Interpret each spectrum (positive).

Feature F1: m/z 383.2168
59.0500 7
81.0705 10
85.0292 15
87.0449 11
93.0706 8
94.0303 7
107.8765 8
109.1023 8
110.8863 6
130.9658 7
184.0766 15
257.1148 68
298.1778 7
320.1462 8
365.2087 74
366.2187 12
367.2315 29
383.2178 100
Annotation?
Small ions: 109.1023 C8H13+, 93.0706 C7H9+, 87.0449 C4H7O2+, 85.0292 C4H5O2+, 81.0705 C6H9+, 59.0500 C3H7O+. Observed at 4.7 min.

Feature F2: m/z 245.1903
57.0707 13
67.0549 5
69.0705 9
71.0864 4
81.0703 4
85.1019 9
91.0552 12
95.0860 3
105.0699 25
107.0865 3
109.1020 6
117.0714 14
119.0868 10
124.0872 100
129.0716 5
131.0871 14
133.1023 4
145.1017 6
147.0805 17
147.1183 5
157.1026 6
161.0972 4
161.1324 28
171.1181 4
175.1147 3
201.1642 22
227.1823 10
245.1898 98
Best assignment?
The ion is C17H25O+. Observed at 5.0 min.

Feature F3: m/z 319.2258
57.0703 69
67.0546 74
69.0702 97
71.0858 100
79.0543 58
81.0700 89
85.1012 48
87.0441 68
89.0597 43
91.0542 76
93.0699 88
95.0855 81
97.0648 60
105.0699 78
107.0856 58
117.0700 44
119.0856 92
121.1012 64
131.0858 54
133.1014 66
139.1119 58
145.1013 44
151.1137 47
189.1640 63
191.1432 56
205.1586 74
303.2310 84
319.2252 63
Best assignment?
Ion C18H32NaO3+, likely [M+Na]+ of C18H32O3; structure open. Observed at 5.4 min.
Annotated peaks: 319.2252 = C18H32NaO3+ precursor; 205.1586 = C14H21O+ (C4H11NaO2 lost); 191.1432 = C13H19O+ (C5H13NaO2 lost); 189.1640 = C14H21+ (C4H11NaO3 lost); 145.1013 = C11H13+ (C7H19NaO3 lost); 139.1119 = C9H15O+ (C9H17NaO2 lost); 133.1014 = C10H13+ (C8H19NaO3 lost); 131.0858 = C10H11+ (C8H21NaO3 lost); 121.1012 = C9H13+ (C9H19NaO3 lost); 119.0856 = C9H11+; 117.0700 = C9H9+; 107.0856 = C8H11+; 105.0699 = C8H9+; 97.0648 = C6H9O+; 95.0855 = C7H11+; 93.0699 = C7H9+; 91.0542 = C7H7+; 87.0441 = C4H7O2+; 85.1012 = C6H13+; 81.0700 = C6H9+; 79.0543 = C6H7+; 71.0858 = C5H11+; 69.0702 = C5H9+; 67.0546 = C5H7+; 57.0703 = C4H9+

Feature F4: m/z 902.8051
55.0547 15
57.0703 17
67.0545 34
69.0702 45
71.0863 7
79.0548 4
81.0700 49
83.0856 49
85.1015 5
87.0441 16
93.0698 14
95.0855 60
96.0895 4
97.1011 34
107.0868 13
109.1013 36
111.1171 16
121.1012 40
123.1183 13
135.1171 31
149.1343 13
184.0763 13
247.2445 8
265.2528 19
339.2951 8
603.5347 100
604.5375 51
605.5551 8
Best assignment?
Small ions: 135.1171 C10H15+, 121.1012 C9H13+, 111.1171 C8H15+, 109.1013 C8H13+, 97.1011 C7H13+, 95.0855 C7H11+, 93.0698 C7H9+, 87.0441 C4H7O2+, 85.1015 C6H13+, 83.0856 C6H11+, 81.0700 C6H9+, 71.0863 C5H11+, 69.0702 C5H9+, 67.0545 C5H7+, 57.0703 C4H9+, 55.0547 C4H7+. Observed at 6.4 min.

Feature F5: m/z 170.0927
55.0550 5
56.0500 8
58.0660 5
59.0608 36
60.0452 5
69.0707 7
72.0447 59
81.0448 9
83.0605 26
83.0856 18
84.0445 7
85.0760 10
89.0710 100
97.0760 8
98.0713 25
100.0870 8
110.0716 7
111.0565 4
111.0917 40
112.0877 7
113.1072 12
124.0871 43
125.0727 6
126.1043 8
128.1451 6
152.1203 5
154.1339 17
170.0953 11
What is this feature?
Ion C7H12N3O2+, likely [M+H]+ of C7H11N3O2; structure open. A better scan would help confirm this. Observed at 6.9 min.
Annotated peaks: 124.0871 = C6H10N3+ (CH2O2 lost); 112.0877 = C5H10N3+ (C2H2O2 lost); 111.0917 = C6H11N2+ (CHNO2 lost); 110.0716 = C5H8N3+ (C2H4O2 lost); 100.0870 = C4H10N3+ (C3H2O2 lost); 98.0713 = C4H8N3+ (C3H4O2 lost); 97.0760 = C5H9N2+ (C2H3NO2 lost); 89.0710 = C3H9N2O+ (C4H3NO lost); 85.0760 = C4H9N2+ (C3H3NO2 lost); 84.0445 = C4H6NO+ (C3H6N2O lost); 83.0856 = C6H11+ (CHN3O2 lost); 83.0605 = C4H7N2+ (C3H5NO2 lost); 81.0448 = C4H5N2+ (C3H7NO2 lost); 72.0447 = C3H6NO+ (C4H6N2O lost); 69.0707 = C5H9+ (C2H3N3O2 lost); 60.0452 = C2H6NO+ (C5H6N2O lost); 59.0608 = C2H7N2+ (C5H5NO2 lost); 58.0660 = C3H8N+ (C4H4N2O2 lost); 56.0500 = C3H6N+ (C4H6N2O2 lost); 55.0550 = C4H7+ (C3H5N3O2 lost)
Candidates, with the chance of each: 6% 1-Methyl-L-histidine, Cn1cnc(CC(N)C(=O)O)c1 as [M+H]+; 5% 3-methylhistidine, C[n+]1c[nH]cc1CC(N)C(=O)O as [M+H]+; 4% 2-(1H-imidazol-5-ylmethylamino)propanoic acid, CC(NCc1cnc[nH]1)C(=O)O as [M+H]+; 85% other

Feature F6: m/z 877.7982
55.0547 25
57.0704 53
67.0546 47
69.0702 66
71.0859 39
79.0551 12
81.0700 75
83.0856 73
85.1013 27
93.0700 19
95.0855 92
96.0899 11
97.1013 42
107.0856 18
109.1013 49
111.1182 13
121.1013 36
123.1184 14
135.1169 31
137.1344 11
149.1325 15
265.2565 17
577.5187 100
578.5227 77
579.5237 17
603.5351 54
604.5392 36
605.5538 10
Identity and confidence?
Ion formula probably C55H106NO6+. Observed at 7.3 min.

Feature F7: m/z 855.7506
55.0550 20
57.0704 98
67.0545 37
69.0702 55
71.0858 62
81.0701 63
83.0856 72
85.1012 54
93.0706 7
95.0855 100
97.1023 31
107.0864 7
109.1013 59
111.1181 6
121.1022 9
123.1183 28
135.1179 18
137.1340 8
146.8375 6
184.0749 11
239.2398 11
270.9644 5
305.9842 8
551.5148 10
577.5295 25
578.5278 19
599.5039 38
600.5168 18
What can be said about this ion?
Small ions: 135.1179 C10H15+, 121.1022 C9H13+, 109.1013 C8H13+, 107.0864 C8H11+, 97.1023 C7H13+, 95.0855 C7H11+, 93.0706 C7H9+, 85.1012 C6H13+, 83.0856 C6H11+, 81.0701 C6H9+, 71.0858 C5H11+, 69.0702 C5H9+, 67.0545 C5H7+, 57.0704 C4H9+, 55.0550 C4H7+. Observed at 7.4 min.

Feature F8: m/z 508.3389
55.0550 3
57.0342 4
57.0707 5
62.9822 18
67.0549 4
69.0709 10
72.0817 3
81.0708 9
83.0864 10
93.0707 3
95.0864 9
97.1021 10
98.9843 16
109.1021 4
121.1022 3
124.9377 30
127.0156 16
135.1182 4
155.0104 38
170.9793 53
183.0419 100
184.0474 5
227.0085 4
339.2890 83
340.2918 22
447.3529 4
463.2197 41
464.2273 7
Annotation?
Small ions: 97.1021 C7H13+, 95.0864 C7H11+, 83.0864 C6H11+, 81.0708 C6H9+, 69.0709 C5H9+. Ranked ion formulas (unconfirmed): C25H51NO7P+, score 0.29. Observed at 7.7 min.

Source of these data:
Sample origin: Mus musculus
MS platform: Q-Exactive
Study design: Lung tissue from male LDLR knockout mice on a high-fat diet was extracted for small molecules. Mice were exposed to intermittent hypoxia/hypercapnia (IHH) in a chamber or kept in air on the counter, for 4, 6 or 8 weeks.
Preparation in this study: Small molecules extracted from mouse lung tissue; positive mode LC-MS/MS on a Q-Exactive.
Treatment: intermittent hypoxia/hypercapnia (IHH)
Medium: high-fat diet
Method: positive mode LC-MS/MS, Q-Exactive
Setting: In chamber
Material: lung tissue
Time: 6 weeks
Genotype: LDLR knockout
Latitude and longitude as deposited: 32.84 N, 117.26 W
Data set: Mouse Lung Tissue Extract
